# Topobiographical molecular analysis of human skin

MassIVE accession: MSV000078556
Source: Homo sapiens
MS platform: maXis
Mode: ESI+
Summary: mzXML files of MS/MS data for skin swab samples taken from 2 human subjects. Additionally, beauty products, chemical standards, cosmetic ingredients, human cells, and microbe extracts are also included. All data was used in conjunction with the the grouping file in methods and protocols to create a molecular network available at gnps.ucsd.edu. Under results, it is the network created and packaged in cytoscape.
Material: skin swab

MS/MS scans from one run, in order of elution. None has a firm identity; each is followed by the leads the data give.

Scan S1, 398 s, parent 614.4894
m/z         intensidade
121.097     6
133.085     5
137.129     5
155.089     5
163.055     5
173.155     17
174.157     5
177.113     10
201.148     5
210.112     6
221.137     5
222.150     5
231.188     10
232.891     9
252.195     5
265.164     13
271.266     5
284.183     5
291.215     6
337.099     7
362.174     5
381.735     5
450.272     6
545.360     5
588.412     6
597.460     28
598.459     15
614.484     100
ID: Best ion formula, uncertain: C31H68NO10+. A better scan would help confirm this.

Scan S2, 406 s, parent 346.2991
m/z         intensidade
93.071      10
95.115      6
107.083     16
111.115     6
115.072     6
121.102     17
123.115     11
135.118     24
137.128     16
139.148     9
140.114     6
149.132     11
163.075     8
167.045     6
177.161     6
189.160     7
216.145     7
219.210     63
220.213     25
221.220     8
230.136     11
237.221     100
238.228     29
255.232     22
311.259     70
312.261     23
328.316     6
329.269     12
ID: Ion C19H40NO4+, likely [M+NH4]+ of C19H36O4; structure open. Likely class: Glycerolipids. Confidence 0.95.
Assigned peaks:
- m/z 93.071 C7H9+
- m/z 107.083 C8H11+
- m/z 111.115 C8H15+
- m/z 121.102 C9H13+
- m/z 123.115 C9H15+
- m/z 135.118 C10H15+
- m/z 139.148 C10H19+
- m/z 149.132 C11H17+ (loss of C8H23NO4)
- m/z 177.161 C13H21+ (loss of C6H19NO4)
- m/z 219.210 C16H27+ (loss of C3H13NO4)
- m/z 237.221 C16H29O+ (loss of C3H11NO3)
- m/z 255.232 C16H31O2+ (loss of C3H9NO2)
- m/z 311.259 C19H35O3+ (loss of H2O + NH3)
- m/z 329.269 C19H37O4+ (loss of NH3)

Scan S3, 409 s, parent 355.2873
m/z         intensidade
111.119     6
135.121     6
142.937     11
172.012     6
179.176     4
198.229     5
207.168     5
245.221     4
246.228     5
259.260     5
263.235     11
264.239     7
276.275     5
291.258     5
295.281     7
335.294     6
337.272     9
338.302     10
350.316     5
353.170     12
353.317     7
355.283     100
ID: Best ion formula, uncertain: C21H39O4+. A better scan would help confirm this.

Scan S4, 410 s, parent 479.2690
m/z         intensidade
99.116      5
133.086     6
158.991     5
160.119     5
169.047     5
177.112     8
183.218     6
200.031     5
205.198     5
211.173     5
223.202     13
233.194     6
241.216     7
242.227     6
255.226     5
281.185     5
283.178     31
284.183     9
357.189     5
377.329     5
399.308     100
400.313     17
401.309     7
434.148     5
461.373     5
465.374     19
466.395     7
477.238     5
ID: Best ion formula, uncertain: C21H44NaO8S+. A better scan would help confirm this. Confidence 0.65.
Possible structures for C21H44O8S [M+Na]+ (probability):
- CCCCCCCCCCCCCOCCOCCOCCOCCOS(=O)(=O)O: 0.28
- other: 0.72
Assigned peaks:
- m/z 99.116 C7H15+
- m/z 133.086 C6H13O3+
- m/z 177.112 C8H17O4+
- m/z 223.202 C13H28NaO+
- m/z 233.194 C13H29OS+
- m/z 241.216 C15H29O2+
- m/z 399.308 C21H44NaO5+ (loss of SO3)

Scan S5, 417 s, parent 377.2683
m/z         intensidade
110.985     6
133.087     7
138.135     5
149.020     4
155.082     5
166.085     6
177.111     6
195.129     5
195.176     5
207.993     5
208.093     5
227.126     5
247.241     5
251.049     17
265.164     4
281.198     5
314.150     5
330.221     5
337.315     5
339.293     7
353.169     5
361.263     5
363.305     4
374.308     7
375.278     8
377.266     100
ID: Best ion formula, uncertain: C21H38NaO4+. Another ion of the same compound would help confirm this.

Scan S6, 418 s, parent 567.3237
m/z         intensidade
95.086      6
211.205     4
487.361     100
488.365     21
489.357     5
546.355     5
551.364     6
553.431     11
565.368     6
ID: [M+Na]+ of C25H52O10S; a weak lead is CCCCCCCCCCCCCOCCOCCOCCOCCOCCOCCOS(=O)(=O)O or something close to it. Likely class: Organic sulfuric acids and derivatives. Confidence 0.59.
Possible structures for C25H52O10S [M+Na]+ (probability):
- CCCCCCCCCCCCCOCCOCCOCCOCCOCCOCCOS(=O)(=O)O: 0.59
- other: 0.41
Assigned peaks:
- m/z 95.086 C7H11+
- m/z 211.205 C14H27O+
- m/z 487.361 C25H52NaO7+ (loss of SO3)

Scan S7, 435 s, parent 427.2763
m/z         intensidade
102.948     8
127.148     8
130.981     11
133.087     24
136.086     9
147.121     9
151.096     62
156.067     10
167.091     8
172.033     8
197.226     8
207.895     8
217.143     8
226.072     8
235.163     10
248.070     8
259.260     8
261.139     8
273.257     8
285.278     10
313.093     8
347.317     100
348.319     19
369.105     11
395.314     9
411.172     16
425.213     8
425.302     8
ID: [M+H]+ of C20H42O7S; a weak lead is 2-[2-(2-tetradecoxyethoxy)ethoxy]ethyl hydrogen sulfate, CCCCCCCCCCCCCCOCCOCCOCCOS(=O)(=O)O or something close to it. Likely class: Organic sulfuric acids and derivatives. A better scan would help confirm this. Confidence 0.53.
Possible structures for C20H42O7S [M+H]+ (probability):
- 2-[2-(2-tetradecoxyethoxy)ethoxy]ethyl hydrogen sulfate, CCCCCCCCCCCCCCOCCOCCOCCOS(=O)(=O)O: 0.53
- other: 0.47
Assigned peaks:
- m/z 127.148 C9H19+
- m/z 133.087 C6H13O3+
- m/z 147.121 C8H19S+
- m/z 151.096 C6H15O4+
- m/z 167.091 C6H15O5+
- m/z 197.226 C14H29+
- m/z 217.143 C11H21O4+
- m/z 259.260 C16H35O2+ (loss of C4H8O5S)
- m/z 273.257 C17H37S+ (loss of C3H6O7)
- m/z 285.278 C18H37O2+ (loss of C2H6O5S)
- m/z 347.317 C20H43O4+ (loss of SO3)

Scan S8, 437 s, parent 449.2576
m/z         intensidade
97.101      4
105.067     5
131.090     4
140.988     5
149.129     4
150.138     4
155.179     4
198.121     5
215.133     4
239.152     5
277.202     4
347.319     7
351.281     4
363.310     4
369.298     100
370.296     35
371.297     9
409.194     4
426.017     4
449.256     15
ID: [M+Na]+ of C20H42O7S; probably 2-[2-(2-tetradecoxyethoxy)ethoxy]ethyl hydrogen sulfate, CCCCCCCCCCCCCCOCCOCCOCCOS(=O)(=O)O or a near isomer. Likely class: Organic sulfuric acids and derivatives. Confidence 0.74.
Possible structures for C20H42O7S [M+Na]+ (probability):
- 2-[2-(2-tetradecoxyethoxy)ethoxy]ethyl hydrogen sulfate, CCCCCCCCCCCCCCOCCOCCOCCOS(=O)(=O)O: 0.74
- other: 0.26
Assigned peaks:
- m/z 97.101 C7H13+
- m/z 155.179 C11H23+
- m/z 277.202 C14H29O5+ (loss of C6H13NaO2S)
- m/z 351.281 C20H40NaO3+ (loss of H2O4S)
- m/z 369.298 C20H42NaO4+ (loss of SO3)
- m/z 449.256 precursor

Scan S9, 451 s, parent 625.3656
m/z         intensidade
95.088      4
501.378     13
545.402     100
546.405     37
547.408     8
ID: Ion C28H58NaO11S+, likely [M+Na]+ of C28H58O11S; structure open. Likely class: Organic sulfuric acids and derivatives. Confidence 0.80.
Possible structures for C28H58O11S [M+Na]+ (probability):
- CCCCCCCCCCCCCCOCCOCCOCCOCCOCCOCCOCCOS(=O)(=O)O: 0.51
- other: 0.49
Assigned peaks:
- m/z 501.378 C26H54NaO7+ (loss of C2H4O4S)
- m/z 545.402 C28H58NaO8+ (loss of SO3)

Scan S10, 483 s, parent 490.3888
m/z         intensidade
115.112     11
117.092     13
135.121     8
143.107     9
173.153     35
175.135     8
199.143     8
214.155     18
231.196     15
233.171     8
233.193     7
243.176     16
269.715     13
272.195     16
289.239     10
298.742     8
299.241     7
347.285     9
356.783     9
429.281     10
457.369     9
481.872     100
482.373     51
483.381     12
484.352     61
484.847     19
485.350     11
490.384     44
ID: Best ion formula, uncertain: C30H52NO4+. A better scan would help confirm this. Much of the strong signal is not assigned to this ion.

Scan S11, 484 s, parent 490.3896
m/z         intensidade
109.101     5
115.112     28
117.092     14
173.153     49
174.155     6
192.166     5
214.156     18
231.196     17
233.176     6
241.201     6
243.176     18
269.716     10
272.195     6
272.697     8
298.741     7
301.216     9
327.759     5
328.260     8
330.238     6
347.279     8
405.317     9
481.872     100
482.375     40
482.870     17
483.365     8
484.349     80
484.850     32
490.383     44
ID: Best ion formula, uncertain: C30H52NO4+. A better scan would help confirm this. Much of the strong signal is not assigned to this ion.

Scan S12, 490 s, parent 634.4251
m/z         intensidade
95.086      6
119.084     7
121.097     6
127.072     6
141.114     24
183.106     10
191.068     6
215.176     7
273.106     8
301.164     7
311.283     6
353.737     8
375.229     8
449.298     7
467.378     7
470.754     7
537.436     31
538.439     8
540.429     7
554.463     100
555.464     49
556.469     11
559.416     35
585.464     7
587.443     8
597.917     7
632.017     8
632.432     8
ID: Best ion formula, uncertain: C29H64NO11S+. A better scan would help confirm this.

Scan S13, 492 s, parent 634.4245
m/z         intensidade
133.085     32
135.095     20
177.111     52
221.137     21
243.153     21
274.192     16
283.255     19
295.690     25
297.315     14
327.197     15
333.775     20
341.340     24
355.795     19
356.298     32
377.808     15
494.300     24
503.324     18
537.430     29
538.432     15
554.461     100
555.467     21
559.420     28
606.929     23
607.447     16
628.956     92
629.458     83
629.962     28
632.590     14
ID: Best ion formula, uncertain: C29H64NO11S+. A better scan would help confirm this.

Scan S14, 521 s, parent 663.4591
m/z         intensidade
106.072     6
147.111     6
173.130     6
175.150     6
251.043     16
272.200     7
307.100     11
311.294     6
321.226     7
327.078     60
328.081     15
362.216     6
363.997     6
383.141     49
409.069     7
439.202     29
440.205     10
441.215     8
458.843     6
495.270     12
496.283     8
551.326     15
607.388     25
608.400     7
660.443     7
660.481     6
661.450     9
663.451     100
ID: Best ion formula, uncertain: C42H64O4P+.

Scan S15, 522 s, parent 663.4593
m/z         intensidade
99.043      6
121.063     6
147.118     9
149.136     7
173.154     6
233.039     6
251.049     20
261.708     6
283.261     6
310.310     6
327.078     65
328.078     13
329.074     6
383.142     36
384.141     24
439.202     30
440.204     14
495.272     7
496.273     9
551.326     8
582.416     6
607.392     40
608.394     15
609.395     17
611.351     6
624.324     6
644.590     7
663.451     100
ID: Best ion formula, uncertain: C42H64O4P+. Likely class: Organic phosphoric acids and derivatives. Confidence 0.87.
Possible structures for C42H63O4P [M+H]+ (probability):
- Tris(2,4-di-tert-butylphenyl)phosphate, CC(C)(C)c1ccc(OP(=O)(Oc2ccc(C(C)(C)C)cc2C(C)(C)C)Oc2ccc(C(C)(C)C)cc2C(C)(C)C)c(C(C)(C)C)c1: 0.14
- tris[4-(2-methylheptan-2-yl)phenyl] phosphate, CCCCCC(C)(C)c1ccc(OP(=O)(Oc2ccc(C(C)(C)CCCCC)cc2)Oc2ccc(C(C)(C)CCCCC)cc2)cc1: 0.03
- other: 0.83
Assigned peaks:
- m/z 121.063 C8H9O+
- m/z 383.142 C22H24O4P+
- m/z 439.202 C26H32O4P+
- m/z 551.326 C34H48O4P+ (loss of C8H16)
- m/z 607.392 C38H56O4P+ (loss of C4H8)
- m/z 663.451 precursor

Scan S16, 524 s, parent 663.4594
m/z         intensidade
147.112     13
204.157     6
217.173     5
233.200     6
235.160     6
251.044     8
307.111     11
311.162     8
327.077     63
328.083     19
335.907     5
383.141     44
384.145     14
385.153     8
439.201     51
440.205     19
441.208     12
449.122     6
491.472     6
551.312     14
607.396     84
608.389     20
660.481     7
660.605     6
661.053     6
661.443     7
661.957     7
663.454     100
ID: Best ion formula, uncertain: C42H64O4P+. Likely class: Organic phosphoric acids and derivatives. Confidence 0.70.
Possible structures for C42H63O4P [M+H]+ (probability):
- Tris(2,4-di-tert-butylphenyl)phosphate, CC(C)(C)c1ccc(OP(=O)(Oc2ccc(C(C)(C)C)cc2C(C)(C)C)Oc2ccc(C(C)(C)C)cc2C(C)(C)C)c(C(C)(C)C)c1: 0.10
- tris[3,5-bis(2-methylpropyl)phenyl] phosphate, CC(C)Cc1cc(CC(C)C)cc(OP(=O)(Oc2cc(CC(C)C)cc(CC(C)C)c2)Oc2cc(CC(C)C)cc(CC(C)C)c2)c1: 0.04
- tris[3,5-di(butan-2-yl)phenyl] phosphate, CCC(C)c1cc(OP(=O)(Oc2cc(C(C)CC)cc(C(C)CC)c2)Oc2cc(C(C)CC)cc(C(C)CC)c2)cc(C(C)CC)c1: 0.03
- other: 0.83
Assigned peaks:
- m/z 251.044 C12H12O4P+
- m/z 307.111 C23H15O+
- m/z 383.141 C22H24O4P+
- m/z 385.153 C22H26O4P+
- m/z 439.201 C26H32O4P+
- m/z 663.454 precursor

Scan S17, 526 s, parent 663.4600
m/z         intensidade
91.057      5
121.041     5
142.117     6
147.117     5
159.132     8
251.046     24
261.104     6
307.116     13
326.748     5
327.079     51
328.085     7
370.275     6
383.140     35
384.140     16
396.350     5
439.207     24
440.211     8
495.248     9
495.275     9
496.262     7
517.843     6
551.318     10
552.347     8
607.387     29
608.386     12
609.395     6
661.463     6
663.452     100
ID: Best ion formula, uncertain: C42H64O4P+.

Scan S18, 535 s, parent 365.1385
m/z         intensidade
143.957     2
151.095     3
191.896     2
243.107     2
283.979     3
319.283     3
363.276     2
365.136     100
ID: Best ion formula, uncertain: C20H22NaO5+. A better scan would help confirm this.

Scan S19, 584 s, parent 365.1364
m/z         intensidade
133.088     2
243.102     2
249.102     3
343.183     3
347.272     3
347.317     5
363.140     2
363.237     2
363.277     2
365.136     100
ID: Best ion formula, uncertain: C20H22NaO5+. Another ion of the same compound would help confirm this.

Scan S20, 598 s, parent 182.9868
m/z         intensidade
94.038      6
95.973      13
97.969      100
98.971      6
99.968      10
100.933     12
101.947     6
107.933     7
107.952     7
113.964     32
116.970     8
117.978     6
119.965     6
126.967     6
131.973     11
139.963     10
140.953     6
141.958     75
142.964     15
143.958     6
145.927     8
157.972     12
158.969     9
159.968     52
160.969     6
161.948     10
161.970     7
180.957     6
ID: Reads as inorganic or metal-containing ion. Confidence 0.80.
